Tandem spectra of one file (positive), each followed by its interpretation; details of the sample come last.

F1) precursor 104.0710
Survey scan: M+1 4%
57.0345,26.6[C3H5O+ (CH5NO lost)] 58.0661,15.0[C3H8N+ (CH2O2 lost)] 75.0448,5.8[C3H7O2+ (CH3N lost)] 85.0764,6.3 86.0606,100.0[C4H8NO+ (H2O lost)] 104.0710,97.7[precursor]
ID: [M+H]+ of C4H9NO2; a weak lead is 3-aminoisobutanoic acid, CC(CN)C(=O)O or something close to it. Confidence 0.70. Elutes at 0.0 min. CE 35.
Chance of each structure for C4H9NO2 [M+H]+: 3-aminoisobutanoic acid, CC(CN)C(=O)O 0.40; none of these 0.60

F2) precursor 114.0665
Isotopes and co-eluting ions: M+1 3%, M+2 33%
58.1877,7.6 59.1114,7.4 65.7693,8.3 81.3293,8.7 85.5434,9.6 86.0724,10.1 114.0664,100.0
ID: Tentative composition C4H8N3O+. This scan alone may not settle the call. Elutes at 0.0 min. CE 35.

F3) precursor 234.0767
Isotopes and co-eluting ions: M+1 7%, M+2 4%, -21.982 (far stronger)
112.0736,16.7[C4H11NNaO+] 144.9931,100.0[C3H6NaO3S+ (C4H11NO lost)] 163.0041,4.0[C3H8NaO4S+ (C4H9N lost)] 173.0807,5.1 217.1073,5.1 234.0760,31.8[precursor]
ID: [M+Na]+ of C7H17NO4S; best candidate, uncertain: C[N+](C)(CCO)CCCS(=O)(=O)[O-]. Confidence 0.58. Elutes at 0.1 min. CE 35.
Chance of each structure for C7H17NO4S [M+Na]+: C[N+](C)(CCO)CCCS(=O)(=O)[O-] 0.58; none of these 0.42

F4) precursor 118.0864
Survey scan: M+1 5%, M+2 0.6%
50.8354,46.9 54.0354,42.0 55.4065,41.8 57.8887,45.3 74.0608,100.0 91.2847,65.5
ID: Ion formula C5H12NO2+; adduct and structure open. Much of the strong signal is not assigned to this ion. Elutes at 0.1 min. CE 35.

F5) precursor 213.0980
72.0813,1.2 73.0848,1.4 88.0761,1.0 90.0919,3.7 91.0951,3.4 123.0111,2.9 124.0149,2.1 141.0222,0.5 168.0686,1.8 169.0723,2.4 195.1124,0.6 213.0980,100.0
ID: Ion formula C7H18NO4S+; adduct and structure open. Likely class: Organic sulfonic acids and derivatives. What was isolated is the M+1 isotope of that ion. Confidence 0.98. Elutes at 0.1 min. CE 35.

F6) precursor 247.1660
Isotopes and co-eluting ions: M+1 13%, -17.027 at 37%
124.0871,100.0[C6H10N3+] 148.0870,6.1[C8H10N3+ (C4H9N3 lost)] 165.1139,4.2[C8H13N4+ (C4H6N2 lost)]
ID: Tentative composition C12H19N6+. Confidence 0.74. Elutes at 0.2 min. CE 35.

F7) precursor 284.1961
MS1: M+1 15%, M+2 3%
193.1345,80.2[C11H17N2O+ (C3H9NO2 lost)] 221.1286,39.0[C12H17N2O2+ (C2H9NO lost)] 239.1392,100.0[C12H19N2O3+ (C2H7N lost)]
ID: Tentative composition C14H26N3O3+. Confidence 0.86. Elutes at 0.2 min. CE 35.

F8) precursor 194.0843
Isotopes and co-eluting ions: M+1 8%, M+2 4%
58.0658,3.0[C3H8N+] 71.0736,3.8 72.0814,56.7[C4H10N+] 87.0446,10.0[C4H7O2+] 123.0113,28.0[C3H7O3S+ (C4H9N lost)] 135.0441,5.1 135.1163,2.6 141.0218,5.2 147.0804,25.3 194.0845,100.0[precursor]
ID: C7H16NO3S+; most likely C7H17NO4S as [M+H-H2O]+. No structure assigned. This scan alone may not settle the call. Confidence 0.71. Elutes at 0.2 min. CE 35.
Chance of each structure for C7H17NO4S [M+H-H2O]+: 3-[2-hydroxypropyl(methyl)amino]propane-1-sulfonic acid, CC(O)CN(C)CCCS(=O)(=O)O 0.32; none of these 0.68

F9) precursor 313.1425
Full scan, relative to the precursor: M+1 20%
91.0547,100.0[C7H7+] 149.0233,42.1[C8H5O3+] 193.1335,9.7 221.1287,4.3
ID: [M+H]+ of C19H20O4; probably Benzyl butyl phthalate, CCCCOC(=O)c1ccccc1C(=O)OCc1ccccc1 or a near isomer. Likely class: Benzene and substituted derivatives. Confidence 0.86. Elutes at 0.2 min. CE 35.
Chance of each structure for C19H20O4 [M+H]+: Benzyl butyl phthalate, CCCCOC(=O)c1ccccc1C(=O)OCc1ccccc1 0.86; none of these 0.14

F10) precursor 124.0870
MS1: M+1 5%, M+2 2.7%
61.9704,1.7 83.0609,5.8[C4H7N2+ (C2H3N lost)] 105.0735,1.7 124.0870,100.0[precursor]
ID: Tentative composition C6H10N3+. Possibly formed in the source. Confidence 0.90. Elutes at 0.3 min. CE 35.

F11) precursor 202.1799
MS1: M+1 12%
62.0607,8.9[C2H8NO+] 65.8976,2.7 85.0653,3.8[C5H9O+] 102.0918,36.4[C5H12NO+] 202.1801,100.0[precursor]
ID: Likely 4-Hydroxy-1-(2-hydroxyethyl)-2,2,6,6-tetramethylpiperidine, CC1(C)CC(O)CC(C)(C)N1CCO (C11H23NO2, [M+H]+). Likely class: Piperidines. Confidence 0.78. Elutes at 0.4 min. CE 35.
Chance of each structure for C11H23NO2 [M+H]+: 4-Hydroxy-1-(2-hydroxyethyl)-2,2,6,6-tetramethylpiperidine, CC1(C)CC(O)CC(C)(C)N1CCO 0.78; 1-(2-hydroxyethyl)-2,2,5,6-tetramethylpiperidin-4-ol, CC1C(O)CC(C)(C)N(CCO)C1C 0.04; 1-(2-hydroxyethyl)-2,2,5,5-tetramethylpiperidin-4-ol, CC1(C)CN(CCO)C(C)(C)CC1O 0.04; none of these 0.14

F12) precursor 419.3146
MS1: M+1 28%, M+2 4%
57.0709,24.7[C4H9+] 71.0862,57.7[C5H11+] 85.1019,38.5[C6H13+] 149.0232,100.0[C8H5O3+] 209.2095,7.6 226.1925,6.6 313.8065,6.6 359.1483,7.4 388.3936,7.3 388.4475,7.9
ID: C26H43O4+; most likely C26H42O4 as [M+H]+. No structure assigned. Likely class: Benzene and substituted derivatives. Confidence 0.97. Elutes at 0.4 min. CE 35.
Chance of each structure for C26H42O4 [M+H]+: Diisononyl phthalate, CC(C)CCCCCCOC(=O)c1ccccc1C(=O)OCCCCCCC(C)C 0.30; Bis(3,5,5-trimethylhexyl) phthalate, CC(CCOC(=O)c1ccccc1C(=O)OCCC(C)CC(C)(C)C)CC(C)(C)C 0.05; bis(2,4-dimethylheptyl) benzene-1,2-dicarboxylate, CCCC(C)CC(C)COC(=O)c1ccccc1C(=O)OCC(C)CC(C)CCC 0.03; none of these 0.62

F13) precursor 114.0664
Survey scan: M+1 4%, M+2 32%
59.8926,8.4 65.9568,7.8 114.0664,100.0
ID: Tentative composition C4H8N3O+. This scan alone may not settle the call. Elutes at 0.4 min. CE 35.

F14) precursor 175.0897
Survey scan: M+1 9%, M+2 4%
58.9531,5.0 88.0220,89.2[C3H6NS+ (C4H9NO lost)] 130.0322,100.0[C5H8NOS+ (C2H7N lost)] 175.0919,6.1[precursor]
ID: C7H15N2OS+; most likely C7H14N2OS as [M+H]+. No structure assigned. Confidence 0.72. Elutes at 0.4 min. CE 35.

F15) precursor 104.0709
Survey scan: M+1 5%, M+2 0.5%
57.0343,17.0[C3H5O+ (CH5NO lost)] 58.0660,9.2[C3H8N+ (CH2O2 lost)] 86.0605,100.0[C4H8NO+ (H2O lost)] 104.0709,96.0[precursor]
ID: [M+H]+ of C4H9NO2; a weak lead is 3-aminoisobutanoic acid, CC(CN)C(=O)O or something close to it. Confidence 0.70. Elutes at 0.5 min. CE 35.
Chance of each structure for C4H9NO2 [M+H]+: 3-aminoisobutanoic acid, CC(CN)C(=O)O 0.40; none of these 0.60

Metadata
Organism: Mus musculus
Mass spectrometer: Thermo Q Exactive Orbitrap
Study design: Atlas of mouse fetal tissue metabolism from mid to late gestation in normal and diabetic (Akita) pregnancy, using 13C-glucose infusion of dams. Fetal brain and heart and maternal serum were compared across embryonic days and maternal genotype.
Preparation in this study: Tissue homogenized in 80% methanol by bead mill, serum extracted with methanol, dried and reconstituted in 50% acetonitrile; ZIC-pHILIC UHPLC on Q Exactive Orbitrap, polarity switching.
Material: fetal brain
Health: normal pregnancy (euglycemic)
Genotype: wild type dam
Treatment: 13C-glucose infusion of dam for 3 hours
Time: embryonic day 10
Data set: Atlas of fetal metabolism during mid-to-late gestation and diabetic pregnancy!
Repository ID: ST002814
